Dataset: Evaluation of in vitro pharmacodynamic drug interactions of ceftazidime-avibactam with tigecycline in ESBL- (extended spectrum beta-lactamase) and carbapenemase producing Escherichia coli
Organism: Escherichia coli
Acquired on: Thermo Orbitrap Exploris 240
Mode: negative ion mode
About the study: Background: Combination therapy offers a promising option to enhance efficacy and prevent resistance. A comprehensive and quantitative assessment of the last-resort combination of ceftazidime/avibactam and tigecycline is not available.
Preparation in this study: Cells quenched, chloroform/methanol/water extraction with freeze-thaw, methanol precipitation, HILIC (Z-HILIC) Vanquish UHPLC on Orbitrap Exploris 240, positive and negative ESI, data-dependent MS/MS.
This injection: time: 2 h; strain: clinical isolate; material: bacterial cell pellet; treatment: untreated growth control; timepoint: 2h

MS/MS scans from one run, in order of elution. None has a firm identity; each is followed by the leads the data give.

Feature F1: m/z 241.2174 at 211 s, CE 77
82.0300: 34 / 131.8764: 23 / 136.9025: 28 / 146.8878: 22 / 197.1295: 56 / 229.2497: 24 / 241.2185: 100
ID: Best ion formula, uncertain: C15H29O2-. Much of the strong signal is not assigned to this ion. The spectrum may be mixed.

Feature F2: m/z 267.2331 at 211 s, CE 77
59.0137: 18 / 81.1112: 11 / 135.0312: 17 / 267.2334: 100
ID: Best ion formula, uncertain: C17H31O2-.

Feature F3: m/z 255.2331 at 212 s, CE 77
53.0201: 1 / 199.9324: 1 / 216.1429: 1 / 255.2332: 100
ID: Composition C16H31O2-; not identified further. May be an in-source fragment.

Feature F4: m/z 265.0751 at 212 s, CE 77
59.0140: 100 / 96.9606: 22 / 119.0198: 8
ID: Likely formula C10H18O6S ([M-H]-, ion C10H17O6S-).
Fragment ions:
- 59.0140 C2H3O2-
- 96.9606 HO4S-

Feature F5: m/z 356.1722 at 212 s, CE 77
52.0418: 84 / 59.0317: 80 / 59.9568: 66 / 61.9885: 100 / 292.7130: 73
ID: Best ion formula, uncertain: C17H26NO7-. A better scan would help confirm this. Much of the strong signal is not assigned to this ion.

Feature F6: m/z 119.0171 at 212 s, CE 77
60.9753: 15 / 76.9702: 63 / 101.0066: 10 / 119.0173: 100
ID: Best ion formula, uncertain: C4H7O2S-.
Fragment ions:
- 60.9753 CHOS- (C3H6O lost)
- 76.9702 CHO2S- (C3H6 lost)
- 101.0066 C4H5OS- (H2O lost)
- 119.0173 C4H7O2S- precursor

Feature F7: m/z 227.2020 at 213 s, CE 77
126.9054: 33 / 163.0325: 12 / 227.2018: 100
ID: Composition C14H27O2-; not identified further. A better scan would help confirm this.

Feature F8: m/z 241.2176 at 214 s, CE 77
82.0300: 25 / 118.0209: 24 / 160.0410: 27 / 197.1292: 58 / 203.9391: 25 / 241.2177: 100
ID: Composition C15H29O2-; not identified further. Much of the strong signal is not assigned to this ion. The spectrum may be mixed.

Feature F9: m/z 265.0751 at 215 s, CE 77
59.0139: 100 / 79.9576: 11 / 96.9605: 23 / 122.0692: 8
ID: Likely formula C10H18O6S ([M-H]-, ion C10H17O6S-). A better scan would help confirm this.
Fragment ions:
- 59.0139 C2H3O2-
- 96.9605 HO4S-

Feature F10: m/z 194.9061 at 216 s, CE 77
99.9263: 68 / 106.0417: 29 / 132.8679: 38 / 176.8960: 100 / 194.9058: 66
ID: Reads as inorganic or metal-containing ion.

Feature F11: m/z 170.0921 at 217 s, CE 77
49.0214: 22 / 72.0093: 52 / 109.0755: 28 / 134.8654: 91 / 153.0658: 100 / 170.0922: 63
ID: Mass differences fit NH3 to 153.0658.

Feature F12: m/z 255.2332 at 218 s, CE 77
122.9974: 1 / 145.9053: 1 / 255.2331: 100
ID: Composition C16H31O2-; not identified further. A better scan would help confirm this.

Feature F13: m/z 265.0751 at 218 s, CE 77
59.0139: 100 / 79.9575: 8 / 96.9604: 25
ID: Composition C10H17O6S-; not identified further. A better scan would help confirm this.
Fragment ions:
- 59.0139 C2H3O2-
- 96.9604 HO4S-

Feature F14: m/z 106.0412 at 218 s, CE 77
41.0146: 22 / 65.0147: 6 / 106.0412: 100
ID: Likely formula C5H5N3 ([M-H]-, ion C5H4N3-).
Candidates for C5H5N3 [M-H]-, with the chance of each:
- 5-ethynyl-1H-imidazol-2-amine, C#Cc1cnc(N)[nH]1 (0.11)
- CC(CC#N)=NC#N (in silico) (0.04)
- not listed (0.85)
Fragment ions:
- 65.0147 C3HN2- (C2H3N lost)
- 106.0412 C5H4N3- precursor

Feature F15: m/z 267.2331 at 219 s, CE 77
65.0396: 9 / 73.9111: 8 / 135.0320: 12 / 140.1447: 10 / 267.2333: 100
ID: Composition C17H31O2-; not identified further.

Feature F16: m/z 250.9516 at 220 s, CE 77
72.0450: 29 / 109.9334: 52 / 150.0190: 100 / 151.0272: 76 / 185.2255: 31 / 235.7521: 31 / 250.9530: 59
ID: Reads as inorganic or metal-containing ion. A better scan would help confirm this.

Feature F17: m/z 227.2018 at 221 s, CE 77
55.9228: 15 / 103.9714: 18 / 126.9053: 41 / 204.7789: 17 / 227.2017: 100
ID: Composition C14H27O2-; not identified further.

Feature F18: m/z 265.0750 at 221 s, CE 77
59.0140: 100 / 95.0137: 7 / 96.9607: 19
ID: Best ion formula, uncertain: C10H17O6S-.
Fragment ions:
- 59.0140 C2H3O2-
- 95.0137 C5H3O2-
- 96.9607 HO4S-

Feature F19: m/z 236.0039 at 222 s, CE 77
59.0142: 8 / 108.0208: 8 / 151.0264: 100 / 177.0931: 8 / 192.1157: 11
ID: Unassigned.
